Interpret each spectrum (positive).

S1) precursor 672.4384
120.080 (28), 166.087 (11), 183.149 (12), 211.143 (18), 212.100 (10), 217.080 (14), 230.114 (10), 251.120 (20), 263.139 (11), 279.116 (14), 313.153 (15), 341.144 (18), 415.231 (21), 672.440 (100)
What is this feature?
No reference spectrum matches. No confident formula. By mass alone: 120.080 C8H10N+. Often a marker: 120.080 (phenylalanine immonium); isomers are possible. Retention time: 236 s.

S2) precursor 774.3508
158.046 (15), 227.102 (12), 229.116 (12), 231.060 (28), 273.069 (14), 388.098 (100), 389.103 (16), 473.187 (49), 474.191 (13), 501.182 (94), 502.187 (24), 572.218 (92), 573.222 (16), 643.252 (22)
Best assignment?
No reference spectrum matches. No confident formula. By mass alone: 158.046 C7H4N5+. Retention time: 237 s.

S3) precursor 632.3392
136.076 (46, C8H10NO+), 159.089 (31), 185.165 (56, C10H21N2O+), 213.159 (100, C11H21N2O2+), 215.138 (30, C10H19N2O3+), 229.155 (21, C11H21N2O3+), 243.136 (28, C12H15N6+), 247.105 (32), 265.118 (48, C13H17N2O4+), 272.174 (57, C14H20N6+•), 293.113 (21, C14H17N2O5+), 295.163 (47), 301.155 (19, C17H21N2O3+), 342.203 (45, C17H24N7O+)
What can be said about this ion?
Tentative composition C30H46N7O8+. This scan alone may not settle the call. Retention time: 238 s.

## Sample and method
Sample origin: Homo sapiens
Instrument: maXis
Preparation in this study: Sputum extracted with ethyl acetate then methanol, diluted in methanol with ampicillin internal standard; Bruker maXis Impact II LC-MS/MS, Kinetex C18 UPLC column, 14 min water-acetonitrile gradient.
Material: sputum
Extract: ethyl acetate and methanol
Method: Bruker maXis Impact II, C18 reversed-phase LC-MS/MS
Clinical group: cystic fibrosis
Title: Longitudinal CF Sputum Samples
